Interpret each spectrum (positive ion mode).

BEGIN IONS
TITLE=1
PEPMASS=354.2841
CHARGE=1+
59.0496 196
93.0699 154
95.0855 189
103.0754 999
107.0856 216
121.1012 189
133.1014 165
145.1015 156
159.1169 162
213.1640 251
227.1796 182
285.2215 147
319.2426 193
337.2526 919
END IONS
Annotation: Best ion formula, uncertain: C17H40NO6+. Retention time: 299 s.
Chance of each structure for C17H36O6 [M+NH4]+: CCCCOCCOCCOCOCCOCCOCCCC 26%; CCCCCCOCCOCCOCCOCCOCCOC 3%; something else 71%
Peak assignments: 59.0496 C3H7O+; 93.0699 C7H9+; 95.0855 C7H11+; 103.0754 C5H11O2+; 107.0856 C8H11+; 121.1012 C9H13+; 133.1014 C10H13+; 145.1015 C11H13+; 159.1169 C12H15+ (C5H25NO6 lost)

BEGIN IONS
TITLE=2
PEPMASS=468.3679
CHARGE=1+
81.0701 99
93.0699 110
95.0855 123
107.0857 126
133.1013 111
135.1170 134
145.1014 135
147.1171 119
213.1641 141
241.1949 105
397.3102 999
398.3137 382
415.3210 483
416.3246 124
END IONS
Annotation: [M+NH4]+ of C27H46O5, probably trihydroxycholestanoic acid, CC(CCCC(C)C1CCC2C3C(O)CC4CC(O)CCC4(C)C3CC(O)C12C)C(=O)O. Likely class: Steroids and steroid derivatives. Retention time: 299 s.
Chance of each structure for C27H46O5 [M+NH4]+: trihydroxycholestanoic acid, CC(CCCC(C)C1CCC2C3C(O)CC4CC(O)CCC4(C)C3CC(O)C12C)C(=O)O 74%; CC(CCCC(C)C1CC(O)C2C3C(O)CC4CC(O)CCC4(C)C3CCC12C)C(=O)O 3%; something else 23%
Peak assignments: 81.0701 C6H9+; 93.0699 C7H9+; 95.0855 C7H11+; 107.0857 C8H11+; 133.1013 C10H13+; 135.1170 C10H15+; 145.1014 C11H13+; 147.1171 C11H15+; 213.1641 C16H21+; 241.1949 C18H25+; 397.3102 C27H41O2+ (H9NO3 lost); 415.3210 C27H43O3+ (2 H2O + NH3 lost)

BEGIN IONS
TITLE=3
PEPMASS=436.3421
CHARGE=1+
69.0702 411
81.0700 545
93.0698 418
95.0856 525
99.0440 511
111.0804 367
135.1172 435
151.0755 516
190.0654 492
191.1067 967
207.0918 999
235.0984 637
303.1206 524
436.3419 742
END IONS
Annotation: Best ion formula, uncertain: C26H46NO4+. Retention time: 299 s.
Chance of each structure for C26H42O4 [M+NH4]+: Maxacalcitol, C=C1C(=CC=C2CCCC3(C)C2CCC3C(C)OCCC(C)(C)O)CC(O)CC1O 26%; something else 74%
Peak assignments: 69.0702 C5H9+; 81.0700 C6H9+; 93.0698 C7H9+; 95.0856 C7H11+; 99.0440 C5H7O2+; 111.0804 C7H11O+; 135.1172 C10H15+; 151.0755 C9H11O2+; 191.1067 C12H15O2+; 436.3419 C26H46NO4+ precursor

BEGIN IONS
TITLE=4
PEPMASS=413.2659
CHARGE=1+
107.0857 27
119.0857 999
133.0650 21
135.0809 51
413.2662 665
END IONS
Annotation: [M+Na]+ of C24H38O4; a weak lead is 7alpha-hydroxy-3-oxo-5beta-cholan-24-oate, CC(CCC(=O)O)C1CCC2C3C(O)CC4CC(=O)CCC4(C)C3CCC12C or something close to it. Retention time: 299 s.
Chance of each structure for C24H38O4 [M+Na]+: 7alpha-hydroxy-3-oxo-5beta-cholan-24-oate, CC(CCC(=O)O)C1CCC2C3C(O)CC4CC(=O)CCC4(C)C3CCC12C 27%; CC(CCC(=O)O)C1CCC2C3CC(=O)C4CC(O)CCC4(C)C3CCC12C 17%; Apocholic acid, CC(CCC(=O)O)C1CCC2=C3CCC4CC(O)CCC4(C)C3CC(O)C21C 13%; 3beta-Hydroxy-11-oxo-5beta-cholan-24-oic Acid, CC(CCC(=O)O)C1CCC2C3CCC4CC(O)CCC4(C)C3C(=O)CC12C 7%; something else 36%
Peak assignments: 119.0857 C9H11+; 135.0809 C9H11O+; 413.2662 C24H38NaO4+ precursor

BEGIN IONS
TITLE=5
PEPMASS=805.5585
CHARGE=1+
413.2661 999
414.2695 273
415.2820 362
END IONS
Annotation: [M+Na]+ of C48H78O8; a weak lead is CC(CCC(=O)O)C1CCC2C3C(O)CC4CC(OC(=O)CCC(C)C5CCC6C7C(O)CC8CC(O)CCC8(C)C7CC(O)C56C)CCC4(C)C3CCC12C or something close to it. Another ion of the same compound would help confirm this. Retention time: 300 s.
Peak assignments: 413.2661 C24H38NaO4+; 415.2820 C24H40NaO4+

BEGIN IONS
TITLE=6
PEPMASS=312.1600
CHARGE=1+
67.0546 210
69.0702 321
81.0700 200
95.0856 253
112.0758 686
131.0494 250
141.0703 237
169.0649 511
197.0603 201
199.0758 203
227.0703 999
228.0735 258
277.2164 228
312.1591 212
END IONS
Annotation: Tentatively Piperettine, O=C(C=CC=CC=Cc1ccc2c(c1)OCO2)N1CCCCC1 (C19H21NO3, [M+H]+). Likely class: Benzodioxoles. Retention time: 301 s.
Chance of each structure for C19H21NO3 [M+H]+: Piperettine, O=C(C=CC=CC=Cc1ccc2c(c1)OCO2)N1CCCCC1 52%; something else 48%
Peak assignments: 67.0546 C5H7+; 69.0702 C5H9+; 81.0700 C6H9+; 95.0856 C7H11+; 112.0758 C6H10NO+; 131.0494 C9H7O+ (C10H15NO2 lost); 141.0703 C11H9+ (C8H13NO3 lost); 169.0649 C12H9O+ (C7H13NO2 lost); 197.0603 C13H9O2+ (C6H13NO lost); 199.0758 C13H11O2+ (C6H11NO lost); 227.0703 C14H11O3+ (C5H11N lost); 312.1591 C19H22NO3+ precursor

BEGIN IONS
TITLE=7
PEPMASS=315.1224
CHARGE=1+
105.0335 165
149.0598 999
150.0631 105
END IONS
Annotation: [M+H]+ of C18H18O5, probably Diethylene glycol dibenzoate, O=C(OCCOCCOC(=O)c1ccccc1)c1ccccc1. Retention time: 302 s.
Chance of each structure for C18H18O5 [M+H]+: Diethylene glycol dibenzoate, O=C(OCCOCCOC(=O)c1ccccc1)c1ccccc1 84%; something else 16%
Peak assignments: 105.0335 C7H5O+ benzoyl; 149.0598 C9H9O2+ (*CCOC(=O)c1ccccc1)

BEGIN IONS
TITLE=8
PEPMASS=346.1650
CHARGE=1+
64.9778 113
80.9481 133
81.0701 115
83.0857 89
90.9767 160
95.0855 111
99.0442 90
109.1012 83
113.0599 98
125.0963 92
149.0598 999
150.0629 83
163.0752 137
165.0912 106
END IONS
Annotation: C19H24NO5+; most likely C19H20O5 as [M+NH4]+. No structure assigned. Retention time: 304 s.
Chance of each structure for C19H20O5 [M+NH4]+: 3-(2-benzoyloxyethoxy)propyl benzoate, O=C(OCCCOCCOC(=O)c1ccccc1)c1ccccc1 16%; 2-(2-benzoyloxypropoxy)ethyl benzoate, CC(COCCOC(=O)c1ccccc1)OC(=O)c1ccccc1 8%; something else 76%
Peak assignments: 81.0701 C6H9+; 83.0857 C6H11+; 95.0855 C7H11+; 99.0442 C5H7O2+; 109.1012 C8H13+; 113.0599 C6H9O2+; 125.0963 C8H13O+; 149.0598 C9H9O2+ (C10H15NO3 lost); 163.0752 C10H11O2+ (C9H13NO3 lost); 165.0912 C10H13O2+ (C9H11NO3 lost)

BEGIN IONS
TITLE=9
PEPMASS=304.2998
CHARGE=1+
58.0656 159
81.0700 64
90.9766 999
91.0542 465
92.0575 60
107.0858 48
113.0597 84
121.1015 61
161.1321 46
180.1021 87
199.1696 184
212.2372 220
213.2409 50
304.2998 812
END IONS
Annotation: Likely Benzododecinium, CCCCCCCCCCCC[N+](C)(C)Cc1ccccc1 or a close isomer (C21H38N, [M]+). Retention time: 305 s.

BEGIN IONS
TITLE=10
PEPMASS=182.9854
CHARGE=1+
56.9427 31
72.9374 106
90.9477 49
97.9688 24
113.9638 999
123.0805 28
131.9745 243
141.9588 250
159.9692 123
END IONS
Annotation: Reads as inorganic or metal-containing ion. Retention time: 308 s.

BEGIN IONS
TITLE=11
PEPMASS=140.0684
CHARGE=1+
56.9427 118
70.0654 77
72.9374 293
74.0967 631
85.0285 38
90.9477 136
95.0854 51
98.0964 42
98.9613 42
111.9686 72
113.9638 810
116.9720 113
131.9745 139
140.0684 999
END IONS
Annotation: Small ions: 70.0654 C4H8N+. Retention time: 309 s.

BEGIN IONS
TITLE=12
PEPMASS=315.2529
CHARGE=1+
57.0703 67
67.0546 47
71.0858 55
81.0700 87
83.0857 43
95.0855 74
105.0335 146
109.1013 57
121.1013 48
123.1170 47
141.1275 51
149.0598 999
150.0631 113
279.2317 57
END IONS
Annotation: The ion is C18H35O4+. Retention time: 312 s.

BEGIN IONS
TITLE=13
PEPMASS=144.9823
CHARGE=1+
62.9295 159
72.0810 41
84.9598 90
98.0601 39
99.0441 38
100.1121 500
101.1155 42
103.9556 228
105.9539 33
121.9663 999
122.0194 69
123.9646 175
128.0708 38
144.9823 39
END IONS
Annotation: Reads as inorganic or metal-containing ion. A better scan would help confirm this. Retention time: 313 s.

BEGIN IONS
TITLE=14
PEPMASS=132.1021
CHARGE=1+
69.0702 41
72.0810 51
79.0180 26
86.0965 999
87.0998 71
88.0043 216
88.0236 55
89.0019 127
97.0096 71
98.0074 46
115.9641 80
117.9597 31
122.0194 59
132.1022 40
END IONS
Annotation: [M+H]+ of C6H13NO2; a weak lead is Leucine, CC(C)CC(N)C(=O)O or something close to it. Likely class: Carboxylic acids and derivatives. Retention time: 314 s.
Chance of each structure for C6H13NO2 [M+H]+: Leucine, CC(C)CC(N)C(=O)O 66%; Isoleucine, CCC(C)C(N)C(=O)O 8%; something else 26%
Peak assignments: 69.0702 C5H9+ (CH5NO2 lost); 72.0810 C4H10N+ (C2H4O2 lost); 86.0965 C5H12N+ (CH2O2 lost); 132.1022 C6H14NO2+ precursor

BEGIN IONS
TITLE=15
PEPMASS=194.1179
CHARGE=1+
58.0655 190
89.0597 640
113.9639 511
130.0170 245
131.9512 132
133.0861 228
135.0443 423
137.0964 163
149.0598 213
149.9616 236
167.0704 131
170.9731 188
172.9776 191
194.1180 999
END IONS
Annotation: The ion is C11H16NO2+. A better scan would help confirm this. Retention time: 315 s.

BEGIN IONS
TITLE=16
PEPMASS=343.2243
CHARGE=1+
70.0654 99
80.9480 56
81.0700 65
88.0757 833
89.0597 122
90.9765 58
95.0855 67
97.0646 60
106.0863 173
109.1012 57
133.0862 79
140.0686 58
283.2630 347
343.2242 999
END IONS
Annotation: Small ions: 133.0862 C6H13O3+, 109.1012 C8H13+, 106.0863 C4H12NO2+, 97.0646 C6H9O+, 95.0855 C7H11+, 89.0597 C4H9O2+, 88.0757 C4H10NO+, 81.0700 C6H9+, 70.0654 C4H8N+. Retention time: 315 s.

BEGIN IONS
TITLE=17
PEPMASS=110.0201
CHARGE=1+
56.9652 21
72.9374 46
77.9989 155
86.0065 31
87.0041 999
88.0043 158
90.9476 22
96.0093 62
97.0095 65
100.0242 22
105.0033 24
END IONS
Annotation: Reads as magnesium adduct ion (MgC2H4N3O+). Retention time: 317 s.

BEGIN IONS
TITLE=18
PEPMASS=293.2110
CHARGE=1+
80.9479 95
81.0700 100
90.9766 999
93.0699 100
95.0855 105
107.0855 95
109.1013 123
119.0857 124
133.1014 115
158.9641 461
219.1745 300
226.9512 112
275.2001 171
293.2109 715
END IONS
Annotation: The ion is C18H29O3+. Retention time: 317 s.

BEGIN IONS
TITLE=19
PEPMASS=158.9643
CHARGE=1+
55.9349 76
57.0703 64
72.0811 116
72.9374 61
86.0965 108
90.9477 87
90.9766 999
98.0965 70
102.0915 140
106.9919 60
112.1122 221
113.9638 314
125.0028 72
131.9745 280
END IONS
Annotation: Reads as inorganic or metal-containing ion. A better scan would help confirm this. Retention time: 320 s.

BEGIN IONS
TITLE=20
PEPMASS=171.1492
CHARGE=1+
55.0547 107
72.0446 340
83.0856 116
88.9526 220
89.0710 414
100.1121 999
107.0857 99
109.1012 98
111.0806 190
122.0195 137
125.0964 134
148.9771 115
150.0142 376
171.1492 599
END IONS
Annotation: C9H19N2O+; most likely C9H18N2O as [M+H]+. No structure assigned. Retention time: 320 s.
Peak assignments: 55.0547 C4H7+ (C5H12N2O lost); 72.0446 C3H6NO+ (C6H13N lost); 83.0856 C6H11+ (C3H8N2O lost); 89.0710 C3H9N2O+ (C6H10 lost); 100.1121 C6H14N+ (C3H5NO lost); 107.0857 C8H11+ (CH8N2O lost); 109.1012 C8H13+ (CH6N2O lost); 111.0806 C7H11O+ (C2H8N2 lost); 125.0964 C8H13O+ (CH6N2 lost); 171.1492 C9H19N2O+ precursor

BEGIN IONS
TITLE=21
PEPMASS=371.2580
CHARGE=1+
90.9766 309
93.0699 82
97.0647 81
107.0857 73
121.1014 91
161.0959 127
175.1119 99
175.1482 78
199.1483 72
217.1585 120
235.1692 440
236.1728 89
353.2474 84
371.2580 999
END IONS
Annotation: Tentatively 3-oxochola-4,6-dien-24-oate, CC(CCC(=O)O)C1CCC2C3C=CC4=CC(=O)CCC4(C)C3CCC12C (C24H34O3, [M+H]+). Likely class: Steroids and steroid derivatives. Retention time: 320 s.
Chance of each structure for C24H34O3 [M+H]+: 3-oxochola-4,6-dien-24-oate, CC(CCC(=O)O)C1CCC2C3C=CC4=CC(=O)CCC4(C)C3CCC12C 54%; C=CCC1CC2=CC(=O)CCC2(C)C2CCC3(C)C(CC(=O)O)CCC3C12 10%; CC(CC(=O)O)C1CCC2C3C=CC4=CC(=O)CC(C)C4(C)C3CCC12C 7%; CC(CCC(=O)O)C1CCC2C3C(=O)C=C4C=CCCC4(C)C3CCC12C (in silico) 3%; something else 26%
Peak assignments: 93.0699 C7H9+; 97.0647 C6H9O+; 107.0857 C8H11+; 121.1014 C9H13+; 161.0959 C11H13O+; 175.1119 C12H15O+ (C12H20O2 lost); 175.1482 C13H19+ (C11H16O3 lost); 199.1483 C15H19+ (C9H16O3 lost); 217.1585 C15H21O+ (C9H14O2 lost); 235.1692 C15H23O2+ (C9H12O lost); 353.2474 C24H33O2+ (H2O lost); 371.2580 C24H35O3+ precursor

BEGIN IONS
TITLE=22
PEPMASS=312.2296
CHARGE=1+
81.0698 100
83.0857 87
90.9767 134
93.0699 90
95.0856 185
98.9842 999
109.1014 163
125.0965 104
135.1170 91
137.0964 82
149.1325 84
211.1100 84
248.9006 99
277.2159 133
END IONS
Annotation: Best ion formula, uncertain: C14H35NO4P+. Retention time: 322 s.
Peak assignments: 81.0698 C6H9+; 83.0857 C6H11+; 93.0699 C7H9+; 95.0856 C7H11+; 98.9842 H4O4P+; 109.1014 C8H13+; 125.0965 C8H13O+ (C6H22NO3P lost); 135.1170 C10H15+ (C4H20NO4P lost); 137.0964 C9H13O+ (C5H22NO3P lost); 149.1325 C11H17+ (C3H18NO4P lost); 211.1100 C8H20O4P+ (C6H15N lost)

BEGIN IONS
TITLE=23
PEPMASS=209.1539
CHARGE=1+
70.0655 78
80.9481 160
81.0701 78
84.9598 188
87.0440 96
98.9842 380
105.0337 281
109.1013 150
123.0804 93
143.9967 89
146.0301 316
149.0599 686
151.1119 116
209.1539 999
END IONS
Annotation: Small ions: 151.1119 C10H15O+, 123.0804 C8H11O+, 109.1013 C8H13+, 87.0440 C4H7O2+, 81.0701 C6H9+. Retention time: 323 s.

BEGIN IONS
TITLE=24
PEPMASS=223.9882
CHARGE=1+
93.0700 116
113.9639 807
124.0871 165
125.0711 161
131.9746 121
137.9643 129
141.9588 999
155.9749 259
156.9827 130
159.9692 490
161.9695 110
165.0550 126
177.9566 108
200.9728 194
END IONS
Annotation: Reads as inorganic or metal-containing ion. Retention time: 323 s.

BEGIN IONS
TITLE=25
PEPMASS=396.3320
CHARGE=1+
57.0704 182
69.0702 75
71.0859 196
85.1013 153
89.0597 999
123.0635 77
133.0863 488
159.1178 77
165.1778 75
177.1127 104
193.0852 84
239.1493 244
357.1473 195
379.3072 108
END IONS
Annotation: [M+NH4]+ of C20H42O6; a weak lead is 2-[2-[2-[2-(2-decoxyethoxy)ethoxy]ethoxy]ethoxy]ethanol, CCCCCCCCCCOCCOCCOCCOCCOCCO or something close to it. Likely class: Organooxygen compounds. Retention time: 324 s.
Chance of each structure for C20H42O6 [M+NH4]+: 2-[2-[2-[2-(2-decoxyethoxy)ethoxy]ethoxy]ethoxy]ethanol, CCCCCCCCCCOCCOCCOCCOCCOCCO 65%; something else 35%
Peak assignments: 57.0704 C4H9+; 69.0702 C5H9+; 71.0859 C5H11+; 85.1013 C6H13+; 89.0597 C4H9O2+; 133.0863 C6H13O3+; 159.1178 C12H15+; 177.1127 C8H17O4+; 239.1493 C10H23O6+ (C10H23N lost); 379.3072 C20H43O6+ (NH3 lost)

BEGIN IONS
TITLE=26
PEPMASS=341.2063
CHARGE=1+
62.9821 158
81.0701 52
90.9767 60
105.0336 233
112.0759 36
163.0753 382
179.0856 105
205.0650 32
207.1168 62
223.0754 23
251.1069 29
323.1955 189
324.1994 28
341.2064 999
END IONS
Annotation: Best ion formula, uncertain: C17H29N2O5+. The call may need more than this one scan. Retention time: 326 s.
Peak assignments: 81.0701 C6H9+; 105.0336 C7H5O+; 112.0759 C6H10NO+; 163.0753 C10H11O2+ (C7H18N2O3 lost); 179.0856 C14H11+ (C3H18N2O5 lost); 207.1168 C16H15+ (CH14N2O5 lost); 341.2064 C17H29N2O5+ precursor

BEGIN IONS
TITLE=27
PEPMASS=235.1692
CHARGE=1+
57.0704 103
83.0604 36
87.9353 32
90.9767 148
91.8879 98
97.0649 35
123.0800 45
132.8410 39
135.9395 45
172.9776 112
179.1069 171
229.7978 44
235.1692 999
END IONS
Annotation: C15H23O2+; most likely C15H22O2 as [M+H]+. No structure assigned. Retention time: 327 s.

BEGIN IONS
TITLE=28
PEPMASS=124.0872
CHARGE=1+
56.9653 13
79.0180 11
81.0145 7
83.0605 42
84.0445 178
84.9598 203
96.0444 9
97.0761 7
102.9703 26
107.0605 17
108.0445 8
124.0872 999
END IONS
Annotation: Best ion formula, uncertain: C6H10N3+. Possibly formed in the source. Retention time: 328 s.

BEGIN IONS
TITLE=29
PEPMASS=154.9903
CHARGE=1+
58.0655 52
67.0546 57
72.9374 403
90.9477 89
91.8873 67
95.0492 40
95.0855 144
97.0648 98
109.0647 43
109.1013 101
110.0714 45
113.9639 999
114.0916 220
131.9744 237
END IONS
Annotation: Reads as iron adduct ion (FeC4H7N2O+). Retention time: 330 s.
